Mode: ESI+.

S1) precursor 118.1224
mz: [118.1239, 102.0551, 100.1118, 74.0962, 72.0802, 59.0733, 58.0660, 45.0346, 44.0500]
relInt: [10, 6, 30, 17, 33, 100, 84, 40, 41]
ann: ["C6H16NO+ precursor", null, "C6H14N+", "C4H12N+", "C4H10N+", null, "C3H8N+", "C2H5O+", "C2H6N+"]
Assignment: [M+H]+ of C6H15NO, probably N,N-Diethylethanolamine, CCN(CC)CCO. Confidence 0.80. tR 764 s.
Chance of each structure for C6H15NO [M+H]+: 0.80 N,N-Diethylethanolamine, CCN(CC)CCO; 0.20 other

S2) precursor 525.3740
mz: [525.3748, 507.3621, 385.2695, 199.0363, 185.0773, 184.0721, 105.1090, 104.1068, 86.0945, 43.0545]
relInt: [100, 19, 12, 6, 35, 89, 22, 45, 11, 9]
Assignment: The ion is C26H55NO7P+. Likely class: Glycerophospholipids. What was isolated is the M+1 isotope of that ion. Confidence 0.96. tR 766 s.

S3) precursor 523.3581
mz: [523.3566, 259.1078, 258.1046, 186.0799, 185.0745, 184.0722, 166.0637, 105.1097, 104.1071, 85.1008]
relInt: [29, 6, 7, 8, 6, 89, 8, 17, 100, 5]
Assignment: The ion is C26H53NO7P+. What was isolated is the M+1 isotope of that ion. Confidence 0.98. tR 772 s.

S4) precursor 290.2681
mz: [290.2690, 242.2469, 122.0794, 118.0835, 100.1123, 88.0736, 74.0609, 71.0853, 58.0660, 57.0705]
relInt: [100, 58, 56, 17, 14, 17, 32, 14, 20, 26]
ann: ["C16H36NO3+ precursor", "C15H32NO+", null, null, "C6H14N+", null, "C3H8NO+", "C5H11+", "C3H8N+", "C4H9+"]
Assignment: [M+H]+ of C16H35NO3; a weak lead is N,N-bis(2-hydroxyethyl)dodecan-1-amine oxide, CCCCCCCCCCCC[N+]([O-])(CCO)CCO or something close to it. A better scan would help confirm this. Confidence 0.63. tR 789 s.
Chance of each structure for C16H35NO3 [M+H]+: 0.63 N,N-bis(2-hydroxyethyl)dodecan-1-amine oxide, CCCCCCCCCCCC[N+]([O-])(CCO)CCO; 0.37 other

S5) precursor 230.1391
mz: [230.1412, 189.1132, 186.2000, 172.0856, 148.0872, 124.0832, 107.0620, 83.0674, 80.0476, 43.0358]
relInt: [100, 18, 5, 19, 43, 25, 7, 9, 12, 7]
ann: ["C12H16N5+ precursor", "C10H13N4+", null, "C10H10N3+", "C8H10N3+", null, null, null, null, null]
Assignment: The ion is C12H16N5+. A better scan would help confirm this. Confidence 0.98. tR 790 s.

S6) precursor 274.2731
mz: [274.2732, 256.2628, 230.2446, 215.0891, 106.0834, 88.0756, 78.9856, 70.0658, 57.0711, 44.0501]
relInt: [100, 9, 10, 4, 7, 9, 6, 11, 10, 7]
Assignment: C16H36NO2+; most likely C16H35NO2 as [M+H]+. No structure assigned. tR 792 s.

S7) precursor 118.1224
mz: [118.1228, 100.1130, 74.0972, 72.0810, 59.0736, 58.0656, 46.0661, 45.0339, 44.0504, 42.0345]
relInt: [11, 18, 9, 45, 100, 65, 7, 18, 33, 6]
ann: ["C6H16NO+ precursor", "C6H14N+", "C4H12N+", "C4H10N+", null, "C3H8N+", "C2H8N+", "C2H5O+", "C2H6N+", "C2H4N+"]
Assignment: [M+H]+ of C6H15NO, probably N,N-Diethylethanolamine, CCN(CC)CCO. Likely class: Organonitrogen compounds. Confidence 0.80. tR 799 s.
Chance of each structure for C6H15NO [M+H]+: 0.80 N,N-Diethylethanolamine, CCN(CC)CCO; 0.20 other

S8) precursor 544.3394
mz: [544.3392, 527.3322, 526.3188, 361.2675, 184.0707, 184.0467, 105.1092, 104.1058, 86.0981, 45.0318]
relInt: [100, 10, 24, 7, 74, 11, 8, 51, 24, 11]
ann: ["C26H52NNaO7P+ precursor", null, null, null, null, null, null, "C5H14NO+", null, null]
Assignment: Ion formula probably C26H52NNaO7P+. Another ion of the same compound would help confirm this. Confidence 0.83. tR 802 s.

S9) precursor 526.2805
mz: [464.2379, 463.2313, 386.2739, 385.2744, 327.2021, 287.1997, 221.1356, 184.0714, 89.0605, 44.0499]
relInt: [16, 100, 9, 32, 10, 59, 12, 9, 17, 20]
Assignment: Low-mass fragments fit 89.0605 C4H9O2+, 44.0499 C2H6N+. Possible markers: 89.0605 (polyethylene glycol unit). No confident formula. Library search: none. tR 812 s.

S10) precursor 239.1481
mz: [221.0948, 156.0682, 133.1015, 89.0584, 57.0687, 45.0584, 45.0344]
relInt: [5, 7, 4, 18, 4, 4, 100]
ann: [null, null, null, null, "C4H9+", null, "C2H5O+"]
Assignment: [M+H]+ of C10H22O6; best candidate, uncertain: pentaethylene glycol, OCCOCCOCCOCCOCCO. A better scan would help confirm this. Confidence 0.60. tR 813 s.
Chance of each structure for C10H22O6 [M+H]+: 0.60 pentaethylene glycol, OCCOCCOCCOCCOCCO; 0.40 other

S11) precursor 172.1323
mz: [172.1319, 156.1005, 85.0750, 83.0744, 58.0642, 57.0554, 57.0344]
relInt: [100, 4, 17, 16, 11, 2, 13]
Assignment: The ion is C9H18NO2+. A better scan would help confirm this. tR 814 s.

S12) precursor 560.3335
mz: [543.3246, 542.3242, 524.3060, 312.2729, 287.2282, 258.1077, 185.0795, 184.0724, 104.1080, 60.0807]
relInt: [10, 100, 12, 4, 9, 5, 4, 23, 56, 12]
ann: [null, "C28H49NO7P+", null, null, null, null, null, "C5H15NO4P+", "C5H14NO+", "C3H10N+"]
Assignment: Probably LPC 20:4;O, C28H50NO8P, as [M+H]+. Confidence 0.78. tR 819 s.

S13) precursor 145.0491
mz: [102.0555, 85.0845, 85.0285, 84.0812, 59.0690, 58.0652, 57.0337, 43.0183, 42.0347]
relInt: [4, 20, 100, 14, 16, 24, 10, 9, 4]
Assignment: Neutral losses: C2H4O2 to 85.0285. Low-mass fragments fit 85.0285 C4H5O2+, 57.0337 C3H5O+, 43.0183 C2H3O+. No confident formula. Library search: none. tR 826 s.

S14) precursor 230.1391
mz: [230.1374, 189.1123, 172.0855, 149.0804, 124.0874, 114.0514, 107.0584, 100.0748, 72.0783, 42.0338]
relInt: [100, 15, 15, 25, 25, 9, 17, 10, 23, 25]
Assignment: Low-mass fragments fit 42.0338 C2H4N+. Candidate ion formulas, none certain: C11H20NO4+ 0.34. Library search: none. tR 838 s.

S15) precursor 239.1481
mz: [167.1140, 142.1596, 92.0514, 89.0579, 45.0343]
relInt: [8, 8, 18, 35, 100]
ann: [null, null, null, null, "C2H5O+"]
Assignment: [M+H]+ of C10H22O6; best candidate, uncertain: pentaethylene glycol, OCCOCCOCCOCCOCCO. A better scan would help confirm this. Confidence 0.61. tR 844 s.
Chance of each structure for C10H22O6 [M+H]+: 0.61 pentaethylene glycol, OCCOCCOCCOCCOCCO; 0.39 other

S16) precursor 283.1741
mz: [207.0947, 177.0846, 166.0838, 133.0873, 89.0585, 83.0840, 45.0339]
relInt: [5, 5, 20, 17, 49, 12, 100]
ann: [null, null, null, null, "C4H9O2+", null, "C2H5O+"]
Assignment: [M+H]+ of C12H26O7; best candidate, uncertain: Hexaethylene glycol, OCCOCCOCCOCCOCCOCCO. Confidence 0.68. tR 846 s.
Chance of each structure for C12H26O7 [M+H]+: 0.68 Hexaethylene glycol, OCCOCCOCCOCCOCCOCCO; 0.32 other

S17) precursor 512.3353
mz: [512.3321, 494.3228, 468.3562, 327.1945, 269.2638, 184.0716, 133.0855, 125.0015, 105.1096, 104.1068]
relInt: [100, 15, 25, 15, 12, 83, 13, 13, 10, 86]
ann: ["C24H51NO8P+ precursor", "C24H49NO7P+", null, "C14H32O6P+", null, "C9H12O4+•", "C6H13O3+", null, null, "C5H14NO+"]
Assignment: A weak lead: LPC 16:0;O, C24H50NO8P, [M+H]+. Confidence 0.82. tR 860 s.

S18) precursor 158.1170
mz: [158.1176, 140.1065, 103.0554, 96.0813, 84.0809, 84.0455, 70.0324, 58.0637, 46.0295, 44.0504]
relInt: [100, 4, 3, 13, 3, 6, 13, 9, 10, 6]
ann: ["C8H16NO2+ precursor", "C8H14NO+", null, "C6H10N+", "C5H10N+", null, null, null, "CH4NO+", "C2H6N+"]
Assignment: C8H16NO2+; most likely C8H15NO2 as [M+H]+. No structure assigned. Confidence 0.89. tR 863 s.
Chance of each structure for C8H15NO2 [M+H]+: 0.16 2-Epilentiginosine, OC1CN2CCCCC2C1O; 0.08 CC1CNC2COCCC2O1; 0.03 1-(2-hydroxy-1,3-dimethylpyrrolidin-2-yl)ethanone, CC(=O)C1(O)C(C)CCN1C; 0.73 other

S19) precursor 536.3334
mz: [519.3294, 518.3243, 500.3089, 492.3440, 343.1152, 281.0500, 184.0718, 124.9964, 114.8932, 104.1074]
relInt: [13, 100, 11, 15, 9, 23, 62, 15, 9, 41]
ann: [null, "C26H49NO7P+", null, "C25H51NO6P+", null, null, "C9H12O4+•", null, null, "C5H14NO+"]
Assignment: C26H51NO8P+; most likely C26H50NO8P as [M+H]+. No structure assigned. Confidence 0.77. tR 870 s.

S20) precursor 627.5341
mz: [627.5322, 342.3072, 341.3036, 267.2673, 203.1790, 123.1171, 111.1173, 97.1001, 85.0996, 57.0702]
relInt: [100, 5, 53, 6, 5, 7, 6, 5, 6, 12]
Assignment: Low-mass fragments fit 123.1171 C9H15+, 111.1173 C8H15+, 97.1001 C7H13+, 57.0702 C4H9+. No confident formula. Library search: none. tR 877 s.

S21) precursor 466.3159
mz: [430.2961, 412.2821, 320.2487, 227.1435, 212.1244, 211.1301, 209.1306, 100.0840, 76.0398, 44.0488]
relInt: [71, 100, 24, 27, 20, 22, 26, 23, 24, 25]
ann: ["C26H40NO4+", null, "C24H32+•", "C16H19O+", null, null, null, null, "C2H6NO2+", "C2H6N+"]
Assignment: C26H44NO6+; most likely C26H43NO6 as [M+H]+. No structure assigned. Confidence 0.80. tR 877 s.
Chance of each structure for C26H43NO6 [M+H]+: 0.07 CC(CCC(=O)NCC(=O)O)C1CCC2C3(O)CCC4CC(O)CCC4(C)C3CC(O)C12C; 0.04 glycohyocholic acid, CC(CCC(=O)NCC(=O)O)C1CCC2C3C(O)C(O)C4CC(O)CCC4(C)C3CCC12C; 0.89 other

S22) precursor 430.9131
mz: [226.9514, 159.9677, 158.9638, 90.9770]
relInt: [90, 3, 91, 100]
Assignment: Likely salt cluster ion: C6H6O12Na7+. Confidence 0.84. tR 890 s.

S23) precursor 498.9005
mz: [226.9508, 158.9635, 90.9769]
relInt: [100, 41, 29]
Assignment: Reads as inorganic or metal-containing ion. Confidence 0.80. tR 895 s.

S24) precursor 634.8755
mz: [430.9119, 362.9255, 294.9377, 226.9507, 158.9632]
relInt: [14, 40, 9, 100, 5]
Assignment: Reads as inorganic or metal-containing ion. Confidence 0.80. tR 896 s.

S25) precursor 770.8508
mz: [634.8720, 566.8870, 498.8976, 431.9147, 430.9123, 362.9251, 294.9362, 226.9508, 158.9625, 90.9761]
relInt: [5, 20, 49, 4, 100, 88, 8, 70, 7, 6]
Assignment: Likely salt cluster ion: C11H7O18F6Na10+. Confidence 0.90. tR 897 s.

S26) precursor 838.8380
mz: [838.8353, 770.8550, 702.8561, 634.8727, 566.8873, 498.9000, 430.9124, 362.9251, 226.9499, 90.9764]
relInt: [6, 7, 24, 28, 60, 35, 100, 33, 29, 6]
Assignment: Likely salt cluster ion: C12H8O20F6Na11+. Confidence 0.92. tR 898 s.

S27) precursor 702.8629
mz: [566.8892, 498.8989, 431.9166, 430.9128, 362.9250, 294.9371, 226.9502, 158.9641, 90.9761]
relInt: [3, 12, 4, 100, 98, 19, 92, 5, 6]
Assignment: Likely salt cluster ion: C10H10O20Na11+. Confidence 0.89. tR 898 s.

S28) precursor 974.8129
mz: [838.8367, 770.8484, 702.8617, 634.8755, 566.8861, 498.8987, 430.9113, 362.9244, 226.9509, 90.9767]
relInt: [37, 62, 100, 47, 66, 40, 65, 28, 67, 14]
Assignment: Likely salt cluster ion: C14H14O28Na15+. Confidence 0.73. tR 901 s.

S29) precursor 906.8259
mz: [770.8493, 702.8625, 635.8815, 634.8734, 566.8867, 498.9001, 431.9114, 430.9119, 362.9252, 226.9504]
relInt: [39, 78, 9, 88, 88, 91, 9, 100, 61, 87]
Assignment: Likely salt cluster ion: C13H13O26Na14+. Confidence 0.70. tR 902 s.

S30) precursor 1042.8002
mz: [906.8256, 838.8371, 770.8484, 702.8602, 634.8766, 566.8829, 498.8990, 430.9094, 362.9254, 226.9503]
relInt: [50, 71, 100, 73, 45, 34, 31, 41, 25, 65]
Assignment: Likely salt cluster ion: C15H13O28F3Na15+. Confidence 0.73. tR 910 s.

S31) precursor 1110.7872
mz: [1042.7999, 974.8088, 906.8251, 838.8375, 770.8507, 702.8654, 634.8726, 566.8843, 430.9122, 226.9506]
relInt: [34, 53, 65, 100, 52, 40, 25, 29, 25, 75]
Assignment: Likely salt cluster ion: C16H12O28F6Na15+. Confidence 0.61. tR 912 s.

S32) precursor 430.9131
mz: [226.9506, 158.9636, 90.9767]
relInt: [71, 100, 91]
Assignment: Likely salt cluster ion: C6H6O12Na7+. Confidence 0.84. tR 921 s.

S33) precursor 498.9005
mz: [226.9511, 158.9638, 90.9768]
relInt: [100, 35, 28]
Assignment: Reads as inorganic or metal-containing ion. Confidence 0.80. tR 929 s.

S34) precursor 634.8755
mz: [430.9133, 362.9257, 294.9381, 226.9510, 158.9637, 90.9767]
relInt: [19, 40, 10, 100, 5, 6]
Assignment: Reads as inorganic or metal-containing ion. Confidence 0.80. tR 929 s.

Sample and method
Sample origin: Homo sapiens
MS platform: 6545 Q-TOF LC/MS
Study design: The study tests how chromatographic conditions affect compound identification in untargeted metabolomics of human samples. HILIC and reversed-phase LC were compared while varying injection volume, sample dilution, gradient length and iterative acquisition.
Dose: 10 uL injection
Title: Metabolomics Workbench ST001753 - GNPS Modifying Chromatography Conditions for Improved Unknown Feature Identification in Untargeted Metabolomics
